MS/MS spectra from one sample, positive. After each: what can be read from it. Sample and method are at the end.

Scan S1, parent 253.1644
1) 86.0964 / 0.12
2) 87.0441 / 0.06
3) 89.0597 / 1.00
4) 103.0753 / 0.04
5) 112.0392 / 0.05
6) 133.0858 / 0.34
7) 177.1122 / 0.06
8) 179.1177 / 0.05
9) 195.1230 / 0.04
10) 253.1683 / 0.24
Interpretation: Fragments with one fitting formula: 133.0858 C6H13O3+, 112.0392 C5H6NO2+, 89.0597 C4H9O2+, 86.0964 C5H12N+. Possible markers: 133.0858 (polyethylene glycol unit), 89.0597 (polyethylene glycol unit). No formula scored well. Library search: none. tR 1.6 min.

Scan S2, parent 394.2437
1) 86.0600 / 0.23 C4H8NO+
2) 86.0963 / 0.78 C5H12N+
3) 120.0806 / 0.36 C8H10N+
4) 127.0863 / 1.00 C6H11N2O+
5) 129.1019 / 0.19 C6H13N2O+
6) 155.0812 / 0.82 C7H11N2O2+
7) 183.1488 / 0.27 C10H19N2O+
8) 250.1544 / 0.30 C13H20N3O2+ loss of C6H12N2O2
9) 297.1915 / 0.22 C14H25N4O3+ loss of C5H7NO
10) 325.1865 / 0.37 C15H25N4O4+ loss of C4H7N
Interpretation: Ion C19H32N5O4+, likely [M+H]+ of C19H31N5O4; structure open. (p = 0.79). tR 1.9 min.

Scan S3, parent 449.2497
1) 86.0600 / 0.46 C4H8NO+
2) 86.0964 / 0.89 C5H12N+
3) 110.0712 / 0.23 C5H8N3+
4) 120.0807 / 1.00 C8H10N+
5) 132.0654 / 0.21 C5H10NO3+
6) 143.0814 / 0.17 C6H11N2O2+
7) 171.0760 / 0.21 C7H11N2O3+
8) 177.0673 / 0.21
9) 177.1021 / 0.22 C10H13N2O+
10) 404.2306 / 0.20
Interpretation: Tentative composition C21H33N6O5+. (p = 0.57). tR 2.1 min.

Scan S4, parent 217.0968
1) 91.0541 / 0.03 C7H7+ loss of C5H6N2O2
2) 107.0491 / 0.04 C7H7O+ loss of C5H6N2O
3) 111.0437 / 0.05 C6H7O2+ loss of C6H6N2
4) 134.0597 / 0.05 C8H8NO+ loss of C4H5NO
5) 146.0956 / 0.05 C10H12N+ loss of C2HNO2
6) 155.0701 / 0.11
7) 173.0807 / 0.08
8) 182.1254 / 0.03
9) 189.1021 / 0.05 C11H13N2O+ loss of CO
10) 217.0963 / 1.00 C12H13N2O2+ (precursor)
Interpretation: Tentative composition C12H13N2O2+. (p = 0.83). tR 2.3 min.
Ranked candidates for C12H12N2O2 [M+H]+: Sannanine, CNC1=CC(=O)c2nc(C)c(C)cc2C1=O: 0.05 | 2,3-dimethyl-8-(methylamino)quinoline-5,6-dione, CNC1=CC(=O)C(=O)c2cc(C)c(C)nc21: 0.05 | Mansouramycin A, CNC1=CC(=O)c2c(cnc(C)c2C)C1=O: 0.04 | none of these: 0.86

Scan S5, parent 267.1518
1) 100.0755 / 0.28 C5H10NO+ loss of C9H13NS
2) 120.0807 / 0.05 C8H10N+ loss of C6H13NOS
3) 135.0260 / 0.23 C8H7S+ loss of C6H16N2O
4) 137.0417 / 0.07 C8H9S+ loss of C6H14N2O
5) 163.0210 / 0.33
6) 182.1535 / 0.07 C11H20NO+ loss of C3H3NS
7) 207.1374 / 0.26
8) 224.1643 / 0.09
9) 236.1100 / 1.00 C13H18NOS+ loss of CH5N
10) 267.1483 / 0.17
Interpretation: Tentative composition C14H23N2OS+. (p = 0.59). tR 2.4 min.

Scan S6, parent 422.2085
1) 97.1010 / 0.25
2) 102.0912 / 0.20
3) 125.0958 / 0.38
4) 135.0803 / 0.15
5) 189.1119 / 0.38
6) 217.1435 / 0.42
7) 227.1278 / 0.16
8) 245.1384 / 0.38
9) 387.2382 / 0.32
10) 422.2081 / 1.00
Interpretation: Fragments with one fitting formula: 135.0803 C9H11O+, 125.0958 C8H13O+, 102.0912 C5H12NO+, 97.1010 C7H13+. No formula scored well. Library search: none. tR 3.4 min.

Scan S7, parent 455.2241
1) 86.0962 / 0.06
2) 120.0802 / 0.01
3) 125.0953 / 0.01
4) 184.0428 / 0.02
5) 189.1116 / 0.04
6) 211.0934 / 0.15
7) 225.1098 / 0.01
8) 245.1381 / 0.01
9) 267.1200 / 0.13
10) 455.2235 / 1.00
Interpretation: Fragments with one fitting formula: 120.0802 C8H10N+, 86.0962 C5H12N+. Possible markers: 86.0962 (leucine or isoleucine immonium). No formula scored well. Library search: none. tR 3.6 min.

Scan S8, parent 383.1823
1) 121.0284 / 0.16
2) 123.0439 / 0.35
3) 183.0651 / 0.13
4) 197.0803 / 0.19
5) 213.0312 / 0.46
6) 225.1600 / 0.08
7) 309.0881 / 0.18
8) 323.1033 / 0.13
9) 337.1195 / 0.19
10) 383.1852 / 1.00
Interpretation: Fragments with one fitting formula: 123.0439 C7H7O2+. No formula scored well. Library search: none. tR 3.8 min.

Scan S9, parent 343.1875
1) 83.0855 / 0.46 C6H11+
2) 98.9840 / 0.66 H4O4P+
3) 101.0960 / 0.54 C6H13O+
4) 124.9996 / 0.26 C2H6O4P+
5) 143.0102 / 0.72 C2H8O5P+
6) 187.0367 / 0.10 C4H12O6P+ loss of C10H20O
7) 199.0730 / 0.32 C6H16O5P+ loss of C8H16O2
8) 243.0989 / 1.00 C8H20O6P+ loss of C6H12O
9) 302.0774 / 0.16
10) 343.1868 / 0.29 C14H32O7P+ (precursor)
Interpretation: [M+H]+ of C14H31O7P; best candidate, uncertain: bis(2-butoxyethyl) 2-hydroxyethyl phosphate, CCCCOCCOP(=O)(OCCO)OCCOCCCC. (p = 0.63). tR 3.8 min.
Ranked candidates for C14H31O7P [M+H]+: bis(2-butoxyethyl) 2-hydroxyethyl phosphate, CCCCOCCOP(=O)(OCCO)OCCOCCCC: 0.63 | CCCCOCCOCCOP(=O)(O)OCCOCCCC (in silico): 0.05 | none of these: 0.32

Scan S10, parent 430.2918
1) 83.0855 / 0.20 C6H11+
2) 98.9840 / 0.09 H4O4P+
3) 101.0959 / 0.30 C6H13O+
4) 119.0854 / 0.09 C9H11+
5) 120.0887 / 0.06
6) 124.9996 / 0.04
7) 143.0101 / 0.11 C2H8O5P+
8) 199.0726 / 1.00 C6H16O5P+
9) 299.1609 / 0.83 C12H28O6P+ loss of C7H17NO
10) 399.2500 / 0.48 C18H40O7P+ loss of CH5N
Interpretation: Tentative composition C19H45NO7P+. (p = 0.61). tR 5.3 min.

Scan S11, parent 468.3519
1) 85.1011 / 0.35 C6H13+
2) 87.0440 / 0.15 C4H7O2+
3) 89.0596 / 1.00 C4H9O2+
4) 103.0388 / 0.66 C4H7O3+
5) 103.0751 / 0.20 C5H11O2+
6) 133.0857 / 0.55 C6H13O3+
7) 147.1012 / 0.15 C7H15O3+
8) 177.1118 / 0.18 C8H17O4+
9) 283.1743 / 0.18 C12H27O7+ loss of C11H23NO
10) 451.3676 / 0.18
Interpretation: [M+NH4]+ of C23H46O8; a weak lead is CCCCCCCCCCCOCCOCCOCCOCCOCCOCC(=O)O or something close to it. (p = 0.55). tR 5.5 min.
Ranked candidates for C23H46O8 [M+NH4]+: CCCCCCCCCCCOCCOCCOCCOCCOCCOCC(=O)O: 0.55 | none of these: 0.45

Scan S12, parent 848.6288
1) 83.0855 / 0.04
2) 85.1011 / 0.15 C6H13+
3) 87.0439 / 0.13 C4H7O2+
4) 89.0596 / 1.00 C4H9O2+
5) 97.1010 / 0.05 C7H13+
6) 117.0907 / 0.12 C6H13O2+
7) 131.0704 / 0.03
8) 133.0857 / 0.52 C6H13O3+
9) 177.1118 / 0.15 C8H17O4+
10) 285.2775 / 0.05 C18H37O2+
Interpretation: Ion C42H90NO15+, likely [M+NH4]+ of C42H86O15; structure open. (p = 0.79). tR 6.2 min.
Ranked candidates for C42H86O15 [M+NH4]+: CCCCCCCCCCCCCCOCCOCCOCCOCCOCCOCCOCCOCCOCCOCCOCCOCCOCCOCCO: 0.47 | none of these: 0.53

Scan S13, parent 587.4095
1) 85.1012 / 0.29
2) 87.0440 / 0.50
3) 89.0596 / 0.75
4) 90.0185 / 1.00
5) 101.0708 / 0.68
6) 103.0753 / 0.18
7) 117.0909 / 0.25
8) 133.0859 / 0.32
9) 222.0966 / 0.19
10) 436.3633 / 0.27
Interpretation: Fragments with one fitting formula: 133.0859 C6H13O3+, 117.0909 C6H13O2+, 103.0753 C5H11O2+, 101.0708 C4H9N2O+, 89.0596 C4H9O2+, 87.0440 C4H7O2+, 85.1012 C6H13+. Possible markers: 133.0859 (polyethylene glycol unit), 89.0596 (polyethylene glycol unit). No formula scored well. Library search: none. tR 6.3 min.

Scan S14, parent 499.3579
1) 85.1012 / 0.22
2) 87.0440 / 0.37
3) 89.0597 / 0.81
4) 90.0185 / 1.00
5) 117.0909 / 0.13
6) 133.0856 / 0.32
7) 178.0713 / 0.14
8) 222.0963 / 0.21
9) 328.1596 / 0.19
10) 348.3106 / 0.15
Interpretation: Fragments with one fitting formula: 133.0856 C6H13O3+, 117.0909 C6H13O2+, 89.0597 C4H9O2+, 87.0440 C4H7O2+, 85.1012 C6H13+. Possible markers: 133.0856 (polyethylene glycol unit), 89.0597 (polyethylene glycol unit). No formula scored well. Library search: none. tR 6.3 min.

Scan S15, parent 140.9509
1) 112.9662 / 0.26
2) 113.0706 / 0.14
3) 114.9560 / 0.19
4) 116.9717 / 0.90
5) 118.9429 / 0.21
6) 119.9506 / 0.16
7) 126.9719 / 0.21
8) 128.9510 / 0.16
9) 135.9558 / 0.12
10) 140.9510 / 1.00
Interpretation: Reads as inorganic or metal-containing ion. (p = 0.80). tR 9.9 min.

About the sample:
Sample origin: Homo sapiens
Mass spectrometer: Q Exactive
Clinical group: no disease reported
Method: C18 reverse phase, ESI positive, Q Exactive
Extract: methanol-water (1:1)
Material: tooth powder
Study: phase2 1000 teeth
Accession: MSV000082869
